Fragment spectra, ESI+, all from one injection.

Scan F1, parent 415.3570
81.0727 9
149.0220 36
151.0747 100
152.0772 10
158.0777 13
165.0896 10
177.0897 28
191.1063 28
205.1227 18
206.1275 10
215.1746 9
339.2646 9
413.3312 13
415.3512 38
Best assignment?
Ion formula probably C28H47O2+. A better scan would help confirm this. Elutes at 8.7 min.
Assigned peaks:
m/z 151.0747 C9H11O2+
m/z 165.0896 C10H13O2+
m/z 177.0897 C11H13O2+
m/z 191.1063 C12H15O2+
m/z 205.1227 C13H17O2+
Candidates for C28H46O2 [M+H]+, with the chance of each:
0.10 CC(C)=CCCC(C)CCCC(C)CCCC1(C)CCc2cc(O)c(C)c(C)c2O1
0.09 CC(C)=CCCC(C)CCCC(C)CCCC1(C)CCc2c(C)c(O)cc(C)c2O1
0.09 CC(=CCCC(C)CCCC1(C)CCc2c(C)c(O)cc(C)c2O1)CCCC(C)C
0.07 CC(=CCCC(C)CCCC1(C)CCc2cc(O)c(C)c(C)c2O1)CCCC(C)C
0.07 CC(=CCCC1(C)CCc2cc(O)c(C)c(C)c2O1)CCCC(C)CCCC(C)C
0.58 not listed

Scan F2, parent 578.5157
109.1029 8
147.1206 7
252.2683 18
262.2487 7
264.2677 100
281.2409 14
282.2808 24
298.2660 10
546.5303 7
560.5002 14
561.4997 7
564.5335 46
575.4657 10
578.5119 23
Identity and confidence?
Composition C36H68NO4+; not identified further. A better scan would help confirm this. Elutes at 8.7 min.
Assigned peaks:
m/z 252.2683 C17H34N+
m/z 264.2677 C18H34N+
m/z 282.2808 C18H36NO+
m/z 560.5002 C36H66NO3+
m/z 578.5119 C36H68NO4+ precursor

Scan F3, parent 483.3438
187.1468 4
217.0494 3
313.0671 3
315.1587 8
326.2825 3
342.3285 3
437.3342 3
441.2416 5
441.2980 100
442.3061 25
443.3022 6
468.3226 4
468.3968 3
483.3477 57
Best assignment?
Precursor loses C3H6 to 441.2980. Ranked ion formulas (unconfirmed): C31H47O4+, score 0.52. The first would be C31H46O4 as [M+H]+. If C31H47O4+: main product ions: 441.2980 C28H41O4+, 315.1587 C19H23O4+, 187.1468 C14H19+. Elutes at 8.5 min.

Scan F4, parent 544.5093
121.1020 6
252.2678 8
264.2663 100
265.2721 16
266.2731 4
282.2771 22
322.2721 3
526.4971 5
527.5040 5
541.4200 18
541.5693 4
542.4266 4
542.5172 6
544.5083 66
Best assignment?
A weak lead: Cer 36:3;O2, C36H67NO3, [M+H-H2O]+. A better scan would help confirm this. Elutes at 9.3 min.
Assigned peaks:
m/z 121.1020 C9H13+
m/z 252.2678 C17H34N+
m/z 264.2663 C18H34N+
m/z 282.2771 C18H36NO+
m/z 526.4971 C36H64NO+
m/z 544.5083 C36H66NO2+ precursor

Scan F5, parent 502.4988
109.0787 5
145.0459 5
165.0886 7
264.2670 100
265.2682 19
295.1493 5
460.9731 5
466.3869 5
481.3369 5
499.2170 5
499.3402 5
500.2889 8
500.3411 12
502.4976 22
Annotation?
Ion formula probably C34H64NO+. Another ion of the same compound would help confirm this. Elutes at 9.8 min.
Assigned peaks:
m/z 264.2670 C18H34N+
m/z 502.4976 C34H64NO+ precursor

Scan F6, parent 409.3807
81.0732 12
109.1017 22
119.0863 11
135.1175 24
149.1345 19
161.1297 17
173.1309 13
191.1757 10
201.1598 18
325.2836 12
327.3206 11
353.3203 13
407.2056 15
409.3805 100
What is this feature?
Ion formula probably C30H49+. Elutes at 9.0 min.

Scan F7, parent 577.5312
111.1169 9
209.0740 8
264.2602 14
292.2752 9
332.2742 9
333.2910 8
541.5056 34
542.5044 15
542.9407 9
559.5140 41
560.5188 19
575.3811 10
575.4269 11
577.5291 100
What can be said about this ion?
Low-mass fragments fit 111.1169 C8H15+. Elutes at 9.9 min.

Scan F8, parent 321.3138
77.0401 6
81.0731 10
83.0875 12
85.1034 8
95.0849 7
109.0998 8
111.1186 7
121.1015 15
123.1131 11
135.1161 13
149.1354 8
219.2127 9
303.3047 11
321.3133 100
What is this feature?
Ion formula probably C22H41O+. Elutes at 8.3 min.

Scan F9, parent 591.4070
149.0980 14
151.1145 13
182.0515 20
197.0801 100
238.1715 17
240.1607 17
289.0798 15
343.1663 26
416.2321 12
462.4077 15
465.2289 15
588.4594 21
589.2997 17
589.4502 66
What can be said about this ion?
Unassigned. Elutes at 8.5 min.

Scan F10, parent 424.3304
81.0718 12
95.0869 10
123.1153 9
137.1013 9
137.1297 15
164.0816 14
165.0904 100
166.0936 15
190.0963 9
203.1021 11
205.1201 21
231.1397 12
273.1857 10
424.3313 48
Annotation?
No confident match or formula. Elutes at 8.6 min.

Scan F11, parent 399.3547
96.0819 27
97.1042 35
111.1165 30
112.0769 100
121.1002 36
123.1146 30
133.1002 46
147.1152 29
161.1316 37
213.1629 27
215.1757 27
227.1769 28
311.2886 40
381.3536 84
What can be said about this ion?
Low-mass fragments fit 112.0769 C6H10NO+, 111.1165 C8H15+, 96.0819 C6H10N+. Elutes at 8.7 min.

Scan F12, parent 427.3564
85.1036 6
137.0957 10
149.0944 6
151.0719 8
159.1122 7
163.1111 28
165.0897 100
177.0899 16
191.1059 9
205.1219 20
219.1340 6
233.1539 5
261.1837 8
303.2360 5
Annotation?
C29H47O2+; most likely C29H46O2 as [M+H]+. No structure assigned. Elutes at 9.1 min.
Assigned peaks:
m/z 137.0957 C9H13O+
m/z 163.1111 C11H15O+
m/z 165.0897 C10H13O2+
m/z 177.0899 C11H13O2+
m/z 191.1059 C12H15O2+
m/z 205.1219 C13H17O2+
m/z 233.1539 C15H21O2+
m/z 261.1837 C17H25O2+
Candidates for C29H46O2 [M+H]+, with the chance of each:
0.14 CC(C)=CCCC(C)=CCCC(C)CCCC1(C)CCc2c(C)c(O)c(C)c(C)c2O1
0.86 not listed

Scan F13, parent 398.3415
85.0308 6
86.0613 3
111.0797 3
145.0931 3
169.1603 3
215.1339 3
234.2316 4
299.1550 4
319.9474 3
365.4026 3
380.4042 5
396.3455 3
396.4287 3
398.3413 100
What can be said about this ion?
Ion formula probably C27H44NO+. A better scan would help confirm this. Elutes at 8.6 min.

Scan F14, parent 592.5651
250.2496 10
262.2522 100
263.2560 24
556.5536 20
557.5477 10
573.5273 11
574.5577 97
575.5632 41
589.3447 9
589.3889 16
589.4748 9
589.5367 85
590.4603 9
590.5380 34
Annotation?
A weak lead: Cer 38:2;O2, C38H73NO3, [M+H]+. Elutes at 10.5 min.
Assigned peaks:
m/z 262.2522 C18H32N+
m/z 574.5577 C38H72NO2+

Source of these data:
Organism or sample type: Homo sapiens
MS platform: impact
Material: feces
Time: day 12
Extract: ethanol-water (9:1)
Clinical group: healthy
Method: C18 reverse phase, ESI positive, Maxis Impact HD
Project: Malawi Legume Study
Accession: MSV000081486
